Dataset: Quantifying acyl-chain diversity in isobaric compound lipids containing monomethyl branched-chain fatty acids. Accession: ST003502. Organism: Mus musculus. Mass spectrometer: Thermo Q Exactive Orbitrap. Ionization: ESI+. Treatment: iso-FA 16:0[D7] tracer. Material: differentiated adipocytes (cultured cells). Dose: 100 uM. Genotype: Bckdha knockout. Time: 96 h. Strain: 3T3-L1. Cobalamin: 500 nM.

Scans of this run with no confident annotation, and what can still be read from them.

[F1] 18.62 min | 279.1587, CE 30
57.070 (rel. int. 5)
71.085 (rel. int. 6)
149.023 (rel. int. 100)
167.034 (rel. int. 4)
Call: [M+H]+ of C16H22O4; best candidate, uncertain: MEHP, CCCCC(CC)COC(=O)c1ccccc1C(=O)O. Class: Benzene and substituted derivatives.
Peak formulas, by exact mass: 57.070 = C4H9+; 71.085 = C5H11+; 149.023 = C8H5O3+
Structure candidates for C16H22O4 [M+H]+, most likely first: MEHP, CCCCC(CC)COC(=O)c1ccccc1C(=O)O 66%; Octyl hydrogen phthalate, CCCCCCCCOC(=O)c1ccccc1C(=O)O 4%; not listed 30%

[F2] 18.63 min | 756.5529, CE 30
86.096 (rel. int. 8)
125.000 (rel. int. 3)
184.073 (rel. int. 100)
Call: C42H79NO8P+; most likely C42H78NO8P as [M+H]+. No structure assigned. Class: Glycerophospholipids.
Peak formulas, by exact mass: 86.096 = C5H12N+; 184.073 = C5H15NO4P+

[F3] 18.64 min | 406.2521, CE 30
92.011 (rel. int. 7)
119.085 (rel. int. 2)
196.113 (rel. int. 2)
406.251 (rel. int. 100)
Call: Ion formula probably C30H32N+. A better scan would help confirm this.

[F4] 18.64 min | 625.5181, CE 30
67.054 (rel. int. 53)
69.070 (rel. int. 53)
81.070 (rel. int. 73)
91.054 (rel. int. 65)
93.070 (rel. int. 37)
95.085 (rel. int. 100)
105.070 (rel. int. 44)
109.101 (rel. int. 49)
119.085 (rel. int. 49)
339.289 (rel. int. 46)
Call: C41H69O4+; most likely C41H70O5 as [M+H-H2O]+. No structure assigned. Class: Glycerolipids.
Peak formulas, by exact mass: 67.054 = C5H7+; 69.070 = C5H9+; 81.070 = C6H9+; 91.054 = C7H7+; 93.070 = C7H9+; 95.085 = C7H11+; 105.070 = C8H9+; 109.101 = C8H13+; 119.085 = C9H11+; 339.289 = C21H39O3+

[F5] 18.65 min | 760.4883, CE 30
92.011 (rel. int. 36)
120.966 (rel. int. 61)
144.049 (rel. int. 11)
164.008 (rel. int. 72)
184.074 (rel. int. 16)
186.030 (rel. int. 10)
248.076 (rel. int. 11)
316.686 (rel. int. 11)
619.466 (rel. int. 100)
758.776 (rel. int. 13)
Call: The ion is C41H72NNaO8P+.

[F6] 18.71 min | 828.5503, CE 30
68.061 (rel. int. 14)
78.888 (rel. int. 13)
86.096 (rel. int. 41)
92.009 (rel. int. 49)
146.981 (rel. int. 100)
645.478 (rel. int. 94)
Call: C46H80NNaO8P+; most likely C46H80NO8P as [M+Na]+. No structure assigned. Class: Glycerophospholipids.
Peak formulas, by exact mass: 86.096 = C5H12N+; 146.981 = C2H5NaO4P+

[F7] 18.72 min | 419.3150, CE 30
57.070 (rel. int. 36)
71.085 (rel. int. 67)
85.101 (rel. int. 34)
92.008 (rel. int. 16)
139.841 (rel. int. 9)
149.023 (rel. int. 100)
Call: C26H43O4+; most likely C26H42O4 as [M+H]+. No structure assigned. Class: Benzene and substituted derivatives.
Peak formulas, by exact mass: 57.070 = C4H9+; 71.085 = C5H11+; 85.101 = C6H13+; 149.023 = C8H5O3+
Structure candidates for C26H42O4 [M+H]+, most likely first: Diisononyl phthalate, CC(C)CCCCCCOC(=O)c1ccccc1C(=O)OCCCCCCC(C)C 30%; Bis(3,5,5-trimethylhexyl) phthalate, CC(CCOC(=O)c1ccccc1C(=O)OCCC(C)CC(C)(C)C)CC(C)(C)C 5%; bis(2,4-dimethylheptyl) benzene-1,2-dicarboxylate, CCCC(C)CC(C)COC(=O)c1ccccc1C(=O)OCC(C)CC(C)CCC 3%; not listed 62%

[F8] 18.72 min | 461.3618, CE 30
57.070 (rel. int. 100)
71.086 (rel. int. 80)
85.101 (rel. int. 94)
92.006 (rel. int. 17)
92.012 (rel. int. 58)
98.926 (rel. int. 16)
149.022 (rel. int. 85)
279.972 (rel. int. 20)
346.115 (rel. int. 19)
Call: Tentatively CC(C)CCCCCCCCOC(=O)c1ccccc1C(=O)OCCCCCCCC(C)C or a related isomer (C29H48O4, [M+H]+). Class: Benzene and substituted derivatives.
Peak formulas, by exact mass: 57.070 = C4H9+; 71.086 = C5H11+; 85.101 = C6H13+; 149.022 = C8H5O3+
Structure candidates for C29H48O4 [M+H]+, most likely first: CC(C)CCCCCCCCOC(=O)c1ccccc1C(=O)OCCCCCCCC(C)C 16%; 1-O-decyl 2-O-undecyl benzene-1,2-dicarboxylate, CCCCCCCCCCCOC(=O)c1ccccc1C(=O)OCCCCCCCCCC 8%; CC(C)CCCCCCCCCCOC(=O)c1ccccc1C(=O)OCCCCCC(C)C 5%; 1-O-decyl 2-O-(9-methyldecyl) benzene-1,2-dicarboxylate, CCCCCCCCCCOC(=O)c1ccccc1C(=O)OCCCCCCCCC(C)C 4%; 2-O-(8-methylnonyl) 1-O-undecyl benzene-1,2-dicarboxylate, CCCCCCCCCCCOC(=O)c1ccccc1C(=O)OCCCCCCCC(C)C 3%; not listed 64%

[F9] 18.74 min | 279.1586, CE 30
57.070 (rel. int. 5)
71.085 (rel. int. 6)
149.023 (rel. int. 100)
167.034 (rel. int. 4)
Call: [M+H]+ of C16H22O4; best candidate, uncertain: MEHP, CCCCC(CC)COC(=O)c1ccccc1C(=O)O. Class: Benzene and substituted derivatives.
Peak formulas, by exact mass: 57.070 = C4H9+; 71.085 = C5H11+; 149.023 = C8H5O3+
Structure candidates for C16H22O4 [M+H]+, most likely first: MEHP, CCCCC(CC)COC(=O)c1ccccc1C(=O)O 67%; Octyl hydrogen phthalate, CCCCCCCCOC(=O)c1ccccc1C(=O)O 4%; not listed 29%

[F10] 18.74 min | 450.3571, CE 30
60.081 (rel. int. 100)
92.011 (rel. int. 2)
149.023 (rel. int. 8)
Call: The ion is C27H48NO4+. A better scan would help confirm this.
Peak formulas, by exact mass: 60.081 = C3H10N+; 149.023 = C8H5O3+

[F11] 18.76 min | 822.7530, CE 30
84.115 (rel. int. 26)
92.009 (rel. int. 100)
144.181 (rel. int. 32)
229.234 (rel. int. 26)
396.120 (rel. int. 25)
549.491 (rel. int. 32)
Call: C51H100NO6+; most likely C51H96O6 as [M+NH4]+. No structure assigned.

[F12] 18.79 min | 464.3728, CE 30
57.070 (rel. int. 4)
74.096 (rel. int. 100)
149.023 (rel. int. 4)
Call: Ion formula probably C28H50NO4+.
Peak formulas, by exact mass: 57.070 = C4H9+; 74.096 = C4H12N+; 149.023 = C8H5O3+

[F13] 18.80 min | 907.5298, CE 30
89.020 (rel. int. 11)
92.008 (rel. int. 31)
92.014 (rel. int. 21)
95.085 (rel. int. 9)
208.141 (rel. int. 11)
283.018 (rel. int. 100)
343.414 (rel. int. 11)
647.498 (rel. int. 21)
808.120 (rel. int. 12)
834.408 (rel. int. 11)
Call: Probably PI 38:5, C47H81O13P, as [M+Na]+.
Peak formulas, by exact mass: 95.085 = C7H11+; 283.018 = C6H13NaO9P+

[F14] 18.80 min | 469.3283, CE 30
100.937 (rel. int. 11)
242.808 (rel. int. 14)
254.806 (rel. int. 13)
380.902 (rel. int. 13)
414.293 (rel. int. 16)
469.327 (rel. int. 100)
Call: Ion formula probably C28H46NaO4+. Another ion of the same compound would help confirm this.

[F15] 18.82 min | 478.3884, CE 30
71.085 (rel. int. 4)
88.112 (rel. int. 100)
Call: Ion formula probably C29H52NO4+.
Peak formulas, by exact mass: 88.112 = C5H14N+

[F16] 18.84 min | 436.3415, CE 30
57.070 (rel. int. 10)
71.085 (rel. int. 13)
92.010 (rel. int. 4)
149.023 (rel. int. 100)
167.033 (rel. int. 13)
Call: C26H46NO4+; most likely C26H42O4 as [M+NH4]+. No structure assigned. Class: Benzene and substituted derivatives.
Peak formulas, by exact mass: 57.070 = C4H9+; 71.085 = C5H11+; 149.023 = C8H5O3+; 167.033 = C8H7O4+
Structure candidates for C26H42O4 [M+NH4]+, most likely first: Dinonyl phthalate, CCCCCCCCCOC(=O)c1ccccc1C(=O)OCCCCCCCCC 11%; Octyl decyl phthalate, CCCCCCCCCCOC(=O)c1ccccc1C(=O)OCCCCCCCC 5%; 1-O-heptyl 2-O-undecyl benzene-1,2-dicarboxylate, CCCCCCCCCCCOC(=O)c1ccccc1C(=O)OCCCCCCC 4%; bis(2-ethylheptyl) benzene-1,2-dicarboxylate, CCCCCC(CC)COC(=O)c1ccccc1C(=O)OCC(CC)CCCCC 3%; not listed 77%

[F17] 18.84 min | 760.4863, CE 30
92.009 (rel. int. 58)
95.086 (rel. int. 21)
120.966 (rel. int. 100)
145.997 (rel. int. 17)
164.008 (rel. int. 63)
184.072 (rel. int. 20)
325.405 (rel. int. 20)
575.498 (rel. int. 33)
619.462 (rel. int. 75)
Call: The ion is C41H72NNaO8P+. Class: Glycerophospholipids.
Peak formulas, by exact mass: 95.086 = C7H11+; 145.997 = C2H6NNaO3P+; 164.008 = C2H8NNaO4P+; 184.072 = C9H12O4+•; 575.498 = C35H68NaO4+

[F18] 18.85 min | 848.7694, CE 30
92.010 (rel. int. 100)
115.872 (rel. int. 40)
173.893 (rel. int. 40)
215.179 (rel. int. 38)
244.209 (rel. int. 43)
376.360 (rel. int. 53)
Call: Ion formula probably C53H102NO6+.

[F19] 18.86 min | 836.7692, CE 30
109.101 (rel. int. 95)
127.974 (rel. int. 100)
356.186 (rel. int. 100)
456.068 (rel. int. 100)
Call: Ion formula probably C52H102NO6+.

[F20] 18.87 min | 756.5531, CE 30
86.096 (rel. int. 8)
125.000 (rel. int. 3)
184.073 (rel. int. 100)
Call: C42H79NO8P+; most likely C42H78NO8P as [M+H]+. No structure assigned. Class: Glycerophospholipids.
Peak formulas, by exact mass: 86.096 = C5H12N+; 184.073 = C5H15NO4P+

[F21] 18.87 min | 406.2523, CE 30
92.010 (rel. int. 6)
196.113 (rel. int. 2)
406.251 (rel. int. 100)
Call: Ion formula probably C30H32N+. A better scan would help confirm this.

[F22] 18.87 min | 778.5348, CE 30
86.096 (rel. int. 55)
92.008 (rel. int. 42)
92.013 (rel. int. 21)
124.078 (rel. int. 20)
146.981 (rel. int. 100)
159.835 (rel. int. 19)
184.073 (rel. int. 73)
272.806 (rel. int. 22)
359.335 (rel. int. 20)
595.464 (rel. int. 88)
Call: Probably PC 34:3, C42H78NO8P, as [M+Na]+.
Peak formulas, by exact mass: 86.096 = C5H12N+; 146.981 = C2H5NaO4P+

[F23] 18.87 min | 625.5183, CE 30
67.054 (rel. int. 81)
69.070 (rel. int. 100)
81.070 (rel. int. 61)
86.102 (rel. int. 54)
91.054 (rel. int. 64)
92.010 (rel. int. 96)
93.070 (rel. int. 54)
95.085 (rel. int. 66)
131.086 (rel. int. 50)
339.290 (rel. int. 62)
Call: Ion formula probably C41H69O4+.
Peak formulas, by exact mass: 67.054 = C5H7+; 69.070 = C5H9+; 81.070 = C6H9+; 91.054 = C7H7+; 93.070 = C7H9+; 95.085 = C7H11+; 339.290 = C21H39O3+

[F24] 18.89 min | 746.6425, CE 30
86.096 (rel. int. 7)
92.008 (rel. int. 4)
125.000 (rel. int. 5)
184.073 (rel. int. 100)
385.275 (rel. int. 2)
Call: Ranked ion formulas (unconfirmed): C43H89NO6P+ (74% of fragment height). Assuming C43H89NO6P+: peaks explained: 184.073 C5H15NO4P+, 125.000 C2H6O4P+, 86.096 C5H12N+. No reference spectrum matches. The spectrum may be mixed.

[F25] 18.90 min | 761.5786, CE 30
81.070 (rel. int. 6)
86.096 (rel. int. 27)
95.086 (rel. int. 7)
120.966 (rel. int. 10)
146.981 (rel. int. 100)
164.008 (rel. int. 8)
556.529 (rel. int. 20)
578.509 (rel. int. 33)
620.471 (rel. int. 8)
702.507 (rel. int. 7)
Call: Ion formula probably C41H82N2O8P+. Another ion of the same compound would help confirm this. Some main peaks are unassigned, so the spectrum may be mixed.

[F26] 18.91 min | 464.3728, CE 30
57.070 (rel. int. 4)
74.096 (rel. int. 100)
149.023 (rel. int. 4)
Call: Ion formula probably C28H50NO4+.
Peak formulas, by exact mass: 57.070 = C4H9+; 74.096 = C4H12N+; 149.023 = C8H5O3+

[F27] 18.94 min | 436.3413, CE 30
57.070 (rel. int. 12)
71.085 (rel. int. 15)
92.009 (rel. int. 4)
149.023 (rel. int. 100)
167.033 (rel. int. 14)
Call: C26H46NO4+; most likely C26H42O4 as [M+NH4]+. No structure assigned. Class: Benzene and substituted derivatives.
Peak formulas, by exact mass: 57.070 = C4H9+; 71.085 = C5H11+; 149.023 = C8H5O3+; 167.033 = C8H7O4+
Structure candidates for C26H42O4 [M+NH4]+, most likely first: Dinonyl phthalate, CCCCCCCCCOC(=O)c1ccccc1C(=O)OCCCCCCCCC 11%; Octyl decyl phthalate, CCCCCCCCCCOC(=O)c1ccccc1C(=O)OCCCCCCCC 5%; 1-O-heptyl 2-O-undecyl benzene-1,2-dicarboxylate, CCCCCCCCCCCOC(=O)c1ccccc1C(=O)OCCCCCCC 4%; bis(2-ethylheptyl) benzene-1,2-dicarboxylate, CCCCCC(CC)COC(=O)c1ccccc1C(=O)OCC(CC)CCCCC 3%; not listed 77%

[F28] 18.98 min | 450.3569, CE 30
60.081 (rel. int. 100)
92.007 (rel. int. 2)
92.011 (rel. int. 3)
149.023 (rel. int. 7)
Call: The ion is C27H48NO4+. A better scan would help confirm this.
Peak formulas, by exact mass: 60.081 = C3H10N+; 149.023 = C8H5O3+

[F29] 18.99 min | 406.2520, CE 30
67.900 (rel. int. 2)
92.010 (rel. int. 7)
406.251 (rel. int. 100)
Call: Ion formula probably C30H32N+. A better scan would help confirm this.

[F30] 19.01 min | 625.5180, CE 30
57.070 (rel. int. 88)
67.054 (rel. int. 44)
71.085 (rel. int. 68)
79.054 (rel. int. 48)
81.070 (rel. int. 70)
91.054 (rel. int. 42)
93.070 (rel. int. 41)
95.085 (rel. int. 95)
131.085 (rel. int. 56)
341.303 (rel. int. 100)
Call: Ion formula probably C41H69O4+. A better scan would help confirm this.
Peak formulas, by exact mass: 57.070 = C4H9+; 67.054 = C5H7+; 71.085 = C5H11+; 79.054 = C6H7+; 81.070 = C6H9+; 91.054 = C7H7+; 93.070 = C7H9+; 95.085 = C7H11+; 131.085 = C10H11+

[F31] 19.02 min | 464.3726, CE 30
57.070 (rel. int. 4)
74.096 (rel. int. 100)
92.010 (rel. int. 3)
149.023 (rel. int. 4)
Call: Ion formula probably C28H50NO4+.
Peak formulas, by exact mass: 74.096 = C4H12N+

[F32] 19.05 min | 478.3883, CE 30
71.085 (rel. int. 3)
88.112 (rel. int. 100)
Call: Ion formula probably C29H52NO4+.
Peak formulas, by exact mass: 88.112 = C5H14N+

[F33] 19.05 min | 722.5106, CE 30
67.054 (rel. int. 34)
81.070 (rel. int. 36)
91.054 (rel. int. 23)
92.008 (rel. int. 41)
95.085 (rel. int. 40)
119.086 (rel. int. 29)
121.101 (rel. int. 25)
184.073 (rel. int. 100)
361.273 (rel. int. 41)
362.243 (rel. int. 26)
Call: Ion formula probably C41H73NO7P+. Class: Glycerophospholipids.
Peak formulas, by exact mass: 67.054 = C5H7+; 81.070 = C6H9+; 91.054 = C7H7+; 95.085 = C7H11+; 119.086 = C9H11+; 121.101 = C9H13+; 184.073 = C5H15NO4P+; 361.273 = C23H37O3+

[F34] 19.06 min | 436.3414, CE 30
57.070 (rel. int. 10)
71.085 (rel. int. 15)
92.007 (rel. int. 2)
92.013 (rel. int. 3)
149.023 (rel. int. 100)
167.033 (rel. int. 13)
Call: C26H46NO4+; most likely C26H42O4 as [M+NH4]+. No structure assigned. Class: Benzene and substituted derivatives.
Peak formulas, by exact mass: 57.070 = C4H9+; 71.085 = C5H11+; 149.023 = C8H5O3+; 167.033 = C8H7O4+
Structure candidates for C26H42O4 [M+NH4]+, most likely first: Dinonyl phthalate, CCCCCCCCCOC(=O)c1ccccc1C(=O)OCCCCCCCCC 11%; Octyl decyl phthalate, CCCCCCCCCCOC(=O)c1ccccc1C(=O)OCCCCCCCC 5%; 1-O-heptyl 2-O-undecyl benzene-1,2-dicarboxylate, CCCCCCCCCCCOC(=O)c1ccccc1C(=O)OCCCCCCC 4%; bis(2-ethylheptyl) benzene-1,2-dicarboxylate, CCCCCC(CC)COC(=O)c1ccccc1C(=O)OCC(CC)CCCCC 3%; not listed 77%
